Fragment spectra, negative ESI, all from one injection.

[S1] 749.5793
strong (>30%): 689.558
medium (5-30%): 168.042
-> Likely the lipid SM 34:0;O2 (C39H81N2O6P, [M+HCOO]-). Eluted at 6.9 min. CE 35.
Peak assignments: 689.558 = C38H78N2O6P- (loss of C2H4O2) | 168.042 = C4H11NO4P-

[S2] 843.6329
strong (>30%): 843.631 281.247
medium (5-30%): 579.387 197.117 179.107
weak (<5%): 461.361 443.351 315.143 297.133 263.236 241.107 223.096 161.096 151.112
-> Tentative composition C51H87O9-. Eluted at 6.9 min. CE 35.
Peak assignments: 843.631 = precursor | 579.387 = C33H55O8- | 315.143 = C15H23O7- | 297.133 = C15H21O6- | 281.247 = C18H33O2- | 263.236 = C18H31O- | 241.107 = C12H17O5- | 197.117 = C11H17O3- | 179.107 = C11H15O2- | 161.096 = C11H13O-

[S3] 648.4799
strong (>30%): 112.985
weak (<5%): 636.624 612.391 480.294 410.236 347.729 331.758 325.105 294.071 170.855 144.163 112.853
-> Tentative composition C36H67NNaO7-. Another ion of the same compound would help confirm this. Eluted at 6.9 min. CE 35.
Peak assignments: 112.985 = C2H2NaO4-

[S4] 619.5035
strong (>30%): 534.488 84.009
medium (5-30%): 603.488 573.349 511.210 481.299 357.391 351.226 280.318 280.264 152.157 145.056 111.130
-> Candidate ion formulas, none certain: C37H67N2O5- (42% of fragment height). If C37H67N2O5-: fragment formulas: 534.488 C34H64NO3-, 351.226 C19H31N2O4-, 280.264 C18H34NO-, 84.009 C3H2NO2-. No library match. Eluted at 6.9 min. CE 35.

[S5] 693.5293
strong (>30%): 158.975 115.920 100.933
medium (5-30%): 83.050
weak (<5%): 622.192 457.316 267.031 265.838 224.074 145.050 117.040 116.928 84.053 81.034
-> Reads as inorganic or metal-containing ion. Eluted at 6.9 min. CE 35.

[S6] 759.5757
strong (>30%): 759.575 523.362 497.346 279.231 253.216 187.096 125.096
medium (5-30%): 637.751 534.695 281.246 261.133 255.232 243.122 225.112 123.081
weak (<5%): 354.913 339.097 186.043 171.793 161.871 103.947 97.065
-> Tentative composition C46H79O8-. Eluted at 6.9 min. CE 35.
Peak assignments: 759.575 = precursor | 523.362 = C30H51O7- | 497.346 = C28H49O7- | 281.246 = C18H33O2- | 279.231 = C18H31O2- | 261.133 = C12H21O6- | 255.232 = C16H31O2- | 253.216 = C16H29O2- | 243.122 = C12H19O5- | 225.112 = C12H17O4- | 187.096 = C9H15O4- | 125.096 = C8H13O- | 123.081 = C8H11O-

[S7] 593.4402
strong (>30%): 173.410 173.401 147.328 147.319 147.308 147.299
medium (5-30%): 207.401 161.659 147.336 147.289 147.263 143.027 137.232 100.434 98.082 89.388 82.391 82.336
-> Tentative composition C35H61O7-. This scan alone may not settle the call. Some main peaks are unassigned, so the spectrum may be mixed. Eluted at 7.0 min. CE 35.

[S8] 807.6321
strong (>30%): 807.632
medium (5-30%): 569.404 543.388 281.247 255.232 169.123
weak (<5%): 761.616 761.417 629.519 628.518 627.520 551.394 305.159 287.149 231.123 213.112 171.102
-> Tentative composition C48H87O9-. Eluted at 7.0 min. CE 35.
Peak assignments: 807.632 = precursor | 569.404 = C32H57O8- | 543.388 = C30H55O8- | 305.159 = C14H25O7- | 287.149 = C14H23O6- | 281.247 = C18H33O2- | 255.232 = C16H31O2- | 231.123 = C11H19O5- | 171.102 = C9H15O3- | 169.123 = C10H17O2-

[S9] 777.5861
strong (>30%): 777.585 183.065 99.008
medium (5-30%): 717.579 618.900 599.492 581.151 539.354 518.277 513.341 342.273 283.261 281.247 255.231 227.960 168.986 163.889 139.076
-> Tentative composition C46H81O9-. Eluted at 7.1 min. CE 35.
Peak assignments: 777.585 = precursor | 539.354 = C30H51O8- | 513.341 = C28H49O8- | 281.247 = C18H33O2- | 255.231 = C16H31O2- | 183.065 = C9H11O4- | 139.076 = C8H11O2- | 99.008 = C4H3O3-

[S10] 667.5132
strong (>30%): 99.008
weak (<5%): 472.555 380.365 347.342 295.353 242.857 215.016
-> Tentative composition C39H71O8-. Eluted at 7.1 min. CE 35.
Peak assignments: 99.008 = C4H3O3-

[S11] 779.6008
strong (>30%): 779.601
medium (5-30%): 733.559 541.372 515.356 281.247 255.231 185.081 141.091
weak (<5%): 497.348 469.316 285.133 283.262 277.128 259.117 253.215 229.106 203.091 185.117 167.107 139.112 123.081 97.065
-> Tentative composition C46H83O9-. Eluted at 7.1 min. CE 35.
Peak assignments: 779.601 = precursor | 733.559 = C44H77O8- (loss of C2H6O) | 541.372 = C30H53O8- | 515.356 = C28H51O8- | 285.133 = C14H21O6- | 283.262 = C18H35O2- | 281.247 = C18H33O2- | 277.128 = C12H21O7- | 259.117 = C12H19O6- | 255.231 = C16H31O2- | 253.215 = C16H29O2- | 229.106 = C11H17O5- | 203.091 = C9H15O5- | 185.117 = C10H17O3- | 185.081 = C9H13O4- | 167.107 = C10H15O2- | 141.091 = C8H13O2- | 139.112 = C9H15O- | 123.081 = C8H11O- | 97.065 = C6H9O-

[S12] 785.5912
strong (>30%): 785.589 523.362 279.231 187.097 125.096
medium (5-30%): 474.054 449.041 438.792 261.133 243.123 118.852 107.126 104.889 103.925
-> Tentative composition C48H81O8-. Eluted at 7.1 min. CE 35.
Peak assignments: 785.589 = precursor | 523.362 = C30H51O7- | 279.231 = C18H31O2- | 261.133 = C12H21O6- | 243.123 = C12H19O5- | 187.097 = C9H15O4- | 125.096 = C8H13O-

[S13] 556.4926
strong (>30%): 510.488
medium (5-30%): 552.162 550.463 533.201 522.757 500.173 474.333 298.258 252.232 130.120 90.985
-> Composition C33H66NO5-; not identified further. Some main peaks are unassigned, so the spectrum may be mixed. Eluted at 7.1 min. CE 35.

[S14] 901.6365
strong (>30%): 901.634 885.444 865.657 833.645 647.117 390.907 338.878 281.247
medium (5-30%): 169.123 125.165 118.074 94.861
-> Neutral losses: HCl to 865.657. No confident formula. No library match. Eluted at 7.1 min. CE 35.

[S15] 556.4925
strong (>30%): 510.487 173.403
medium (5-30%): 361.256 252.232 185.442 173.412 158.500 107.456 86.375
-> Composition C33H66NO5-; not identified further. Some main peaks are unassigned, so the spectrum may be mixed. Eluted at 7.1 min. CE 35.

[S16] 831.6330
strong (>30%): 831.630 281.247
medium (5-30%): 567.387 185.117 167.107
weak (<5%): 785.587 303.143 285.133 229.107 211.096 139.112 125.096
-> Tentative composition C50H87O9-. Eluted at 7.2 min. CE 35.
Peak assignments: 831.630 = precursor | 567.387 = C32H55O8- | 303.143 = C14H23O7- | 285.133 = C14H21O6- | 281.247 = C18H33O2- | 229.107 = C11H17O5- | 211.096 = C11H15O4- | 185.117 = C10H17O3- | 167.107 = C10H15O2- | 139.112 = C9H15O- | 125.096 = C8H13O-

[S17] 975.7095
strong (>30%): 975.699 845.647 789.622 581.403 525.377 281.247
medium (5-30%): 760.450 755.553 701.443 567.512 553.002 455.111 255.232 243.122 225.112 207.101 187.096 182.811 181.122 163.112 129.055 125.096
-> Tentative composition C57H99O12-. Eluted at 7.2 min. CE 35.
Peak assignments: 975.699 = precursor | 845.647 = C51H89O9- | 789.622 = C48H85O8- | 701.443 = C37H65O12- | 581.403 = C33H57O8- | 567.512 = C39H67O2- | 281.247 = C18H33O2- | 255.232 = C16H31O2- | 243.122 = C12H19O5- | 225.112 = C12H17O4- | 207.101 = C12H15O3- | 187.096 = C9H15O4- | 181.122 = C11H17O2- | 163.112 = C11H15O- | 129.055 = C6H9O3- | 125.096 = C8H13O-

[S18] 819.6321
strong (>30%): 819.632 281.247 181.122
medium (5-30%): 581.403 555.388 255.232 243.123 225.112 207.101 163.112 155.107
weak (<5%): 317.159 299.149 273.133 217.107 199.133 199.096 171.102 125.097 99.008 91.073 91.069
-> Tentative composition C49H87O9-. Eluted at 7.2 min. CE 35.
Peak assignments: 819.632 = precursor | 581.403 = C33H57O8- | 555.388 = C31H55O8- | 317.159 = C15H25O7- | 299.149 = C15H23O6- | 281.247 = C18H33O2- | 273.133 = C13H21O6- | 255.232 = C16H31O2- | 243.123 = C12H19O5- | 225.112 = C12H17O4- | 217.107 = C10H17O5- | 207.101 = C12H15O3- | 199.133 = C11H19O3- | 199.096 = C10H15O4- | 181.122 = C11H17O2- | 171.102 = C9H15O3- | 163.112 = C11H15O- | 155.107 = C9H15O2- | 125.097 = C8H13O- | 99.008 = C4H3O3-

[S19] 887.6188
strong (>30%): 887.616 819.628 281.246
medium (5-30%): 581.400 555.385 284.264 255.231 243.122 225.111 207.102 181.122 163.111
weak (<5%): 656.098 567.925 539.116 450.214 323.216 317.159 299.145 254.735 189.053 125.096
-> Tentative composition C50H88NaO11-. Eluted at 7.2 min. CE 35.
Peak assignments: 887.616 = precursor | 581.400 = C31H58NaO8- | 299.145 = C13H24NaO6- | 281.246 = C18H33O2- | 255.231 = C16H31O2- | 243.122 = C12H19O5- | 225.111 = C12H17O4- | 207.102 = C12H15O3- | 181.122 = C11H17O2- | 163.111 = C11H15O- | 125.096 = C8H13O-

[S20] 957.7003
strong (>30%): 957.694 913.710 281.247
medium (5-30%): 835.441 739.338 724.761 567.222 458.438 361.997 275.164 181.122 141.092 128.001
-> Neutral losses: CO2 to 913.710. No confident formula. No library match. Eluted at 7.2 min. CE 35.

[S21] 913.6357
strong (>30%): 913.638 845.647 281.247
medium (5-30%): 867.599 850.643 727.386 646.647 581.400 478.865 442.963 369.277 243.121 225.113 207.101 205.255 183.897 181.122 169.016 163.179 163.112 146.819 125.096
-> No confident formula. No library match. Eluted at 7.2 min. CE 35.

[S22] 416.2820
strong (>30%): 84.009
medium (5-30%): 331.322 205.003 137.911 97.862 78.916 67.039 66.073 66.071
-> Candidate ion formulas, none certain: C22H42NO4S- (34% of fragment height). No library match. Eluted at 7.2 min. CE 35.

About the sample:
Source: Homo sapiens
Acquired on: Obitrap ID-X Tribrid
Clinical group: deceased body donor
Method: HILIC, negative ESI, metabolomics
Decomposition stage: Fresh
Material: tibial bone
Time: 2-10 days (fresh, pre-placement)
Data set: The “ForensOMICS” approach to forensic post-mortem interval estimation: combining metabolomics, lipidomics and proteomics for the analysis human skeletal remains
